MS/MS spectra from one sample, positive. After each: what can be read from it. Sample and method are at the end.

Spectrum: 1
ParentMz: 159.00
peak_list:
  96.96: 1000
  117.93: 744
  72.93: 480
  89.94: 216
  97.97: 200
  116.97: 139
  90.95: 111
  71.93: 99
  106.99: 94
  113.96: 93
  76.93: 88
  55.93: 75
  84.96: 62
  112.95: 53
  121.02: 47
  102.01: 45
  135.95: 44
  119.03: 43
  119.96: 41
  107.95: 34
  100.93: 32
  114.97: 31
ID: Reads as inorganic or metal-containing ion. Estimated probability 0.80. tR 0.1 min.

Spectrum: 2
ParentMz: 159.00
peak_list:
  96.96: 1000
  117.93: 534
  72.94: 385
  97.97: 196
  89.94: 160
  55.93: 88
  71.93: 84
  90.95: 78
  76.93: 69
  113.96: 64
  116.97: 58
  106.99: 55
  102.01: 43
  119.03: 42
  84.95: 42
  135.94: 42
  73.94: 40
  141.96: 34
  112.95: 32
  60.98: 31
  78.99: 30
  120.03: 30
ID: Reads as inorganic or metal-containing ion. Estimated probability 0.80. tR 0.1 min.

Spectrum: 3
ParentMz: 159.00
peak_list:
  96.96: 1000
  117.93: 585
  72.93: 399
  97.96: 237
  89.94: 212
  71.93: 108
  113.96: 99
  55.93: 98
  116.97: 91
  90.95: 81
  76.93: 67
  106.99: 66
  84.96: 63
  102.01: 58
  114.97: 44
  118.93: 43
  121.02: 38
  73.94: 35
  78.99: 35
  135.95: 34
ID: Reads as inorganic or metal-containing ion. Estimated probability 0.80. tR 0.1 min.

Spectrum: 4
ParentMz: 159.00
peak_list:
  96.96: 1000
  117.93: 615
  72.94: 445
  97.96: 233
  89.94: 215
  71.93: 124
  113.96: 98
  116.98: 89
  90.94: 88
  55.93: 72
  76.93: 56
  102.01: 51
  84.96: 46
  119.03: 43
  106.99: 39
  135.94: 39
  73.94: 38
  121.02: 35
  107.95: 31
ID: Reads as inorganic or metal-containing ion. Estimated probability 0.80. tR 0.1 min.

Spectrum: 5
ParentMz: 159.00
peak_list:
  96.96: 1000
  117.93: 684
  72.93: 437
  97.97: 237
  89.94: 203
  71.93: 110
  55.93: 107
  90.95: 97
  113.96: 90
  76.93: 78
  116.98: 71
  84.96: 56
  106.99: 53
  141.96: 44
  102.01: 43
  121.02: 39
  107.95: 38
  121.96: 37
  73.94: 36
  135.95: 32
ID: Reads as inorganic or metal-containing ion. Estimated probability 0.80. tR 0.2 min.

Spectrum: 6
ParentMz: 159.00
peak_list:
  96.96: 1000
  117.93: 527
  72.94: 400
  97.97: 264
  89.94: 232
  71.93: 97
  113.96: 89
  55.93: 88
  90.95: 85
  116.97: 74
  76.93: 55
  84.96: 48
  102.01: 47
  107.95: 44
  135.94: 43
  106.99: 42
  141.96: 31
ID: Reads as inorganic or metal-containing ion. Estimated probability 0.80. tR 0.2 min.

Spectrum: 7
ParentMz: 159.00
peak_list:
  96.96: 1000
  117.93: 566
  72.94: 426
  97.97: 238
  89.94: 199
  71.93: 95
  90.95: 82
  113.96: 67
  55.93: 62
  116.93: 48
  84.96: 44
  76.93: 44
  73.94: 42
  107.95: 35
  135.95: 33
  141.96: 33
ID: Reads as inorganic or metal-containing ion. Estimated probability 0.80. tR 0.2 min.

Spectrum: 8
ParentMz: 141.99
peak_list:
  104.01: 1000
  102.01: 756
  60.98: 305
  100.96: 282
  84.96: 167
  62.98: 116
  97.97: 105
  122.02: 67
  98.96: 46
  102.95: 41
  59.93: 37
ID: Reads as inorganic or metal-containing ion. Estimated probability 0.80. tR 0.2 min.

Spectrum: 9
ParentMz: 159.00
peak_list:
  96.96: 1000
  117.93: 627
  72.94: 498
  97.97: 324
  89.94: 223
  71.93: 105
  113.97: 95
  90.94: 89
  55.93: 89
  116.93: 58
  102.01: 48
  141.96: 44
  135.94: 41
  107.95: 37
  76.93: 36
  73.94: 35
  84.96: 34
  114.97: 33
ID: Reads as inorganic or metal-containing ion. Estimated probability 0.80. tR 0.3 min.

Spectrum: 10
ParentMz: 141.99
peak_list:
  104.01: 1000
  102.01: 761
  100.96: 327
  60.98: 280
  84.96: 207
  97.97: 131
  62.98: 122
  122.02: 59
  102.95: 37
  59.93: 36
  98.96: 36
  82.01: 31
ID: Reads as inorganic or metal-containing ion. Estimated probability 0.80. tR 0.3 min.

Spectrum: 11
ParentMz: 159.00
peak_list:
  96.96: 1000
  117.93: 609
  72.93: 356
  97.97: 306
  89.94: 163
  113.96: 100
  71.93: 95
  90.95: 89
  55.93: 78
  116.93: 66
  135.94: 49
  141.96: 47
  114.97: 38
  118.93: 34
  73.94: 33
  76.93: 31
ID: Reads as inorganic or metal-containing ion. Estimated probability 0.80. tR 0.3 min.

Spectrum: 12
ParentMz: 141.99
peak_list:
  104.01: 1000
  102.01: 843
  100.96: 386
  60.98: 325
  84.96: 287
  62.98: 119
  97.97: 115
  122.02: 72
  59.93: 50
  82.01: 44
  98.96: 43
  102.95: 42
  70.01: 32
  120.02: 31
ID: Reads as inorganic or metal-containing ion. Estimated probability 0.80. tR 0.3 min.

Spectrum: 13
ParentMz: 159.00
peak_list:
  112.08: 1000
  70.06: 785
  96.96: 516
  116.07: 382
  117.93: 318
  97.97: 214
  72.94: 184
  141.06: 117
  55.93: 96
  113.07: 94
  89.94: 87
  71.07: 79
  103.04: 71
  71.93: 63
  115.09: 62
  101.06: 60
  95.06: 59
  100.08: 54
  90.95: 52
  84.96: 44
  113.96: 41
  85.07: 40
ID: Reads as inorganic or metal-containing ion. This scan alone may not settle the call. Estimated probability 0.78. tR 0.3 min.

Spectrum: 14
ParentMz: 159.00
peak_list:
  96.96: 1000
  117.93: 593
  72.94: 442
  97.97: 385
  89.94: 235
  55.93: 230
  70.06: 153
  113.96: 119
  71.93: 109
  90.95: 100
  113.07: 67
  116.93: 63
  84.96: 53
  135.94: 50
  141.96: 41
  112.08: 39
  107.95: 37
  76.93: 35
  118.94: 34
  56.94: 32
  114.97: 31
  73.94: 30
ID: Reads as inorganic or metal-containing ion. Estimated probability 0.80. tR 0.4 min.

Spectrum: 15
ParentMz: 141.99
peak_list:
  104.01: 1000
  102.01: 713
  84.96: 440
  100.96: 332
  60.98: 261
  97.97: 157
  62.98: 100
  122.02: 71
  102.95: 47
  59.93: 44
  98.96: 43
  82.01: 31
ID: Reads as inorganic or metal-containing ion. Estimated probability 0.80. tR 0.4 min.

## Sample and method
Organism: Allium sativum
MS platform: Xevo G2-S QTof
This injection: setting: Sablayan, Occidental Mindoro, native garlic; latitude and longitude as deposited: 32.88 N, 117.23 W; extract: ethanol (100%); material: garlic cloves
Data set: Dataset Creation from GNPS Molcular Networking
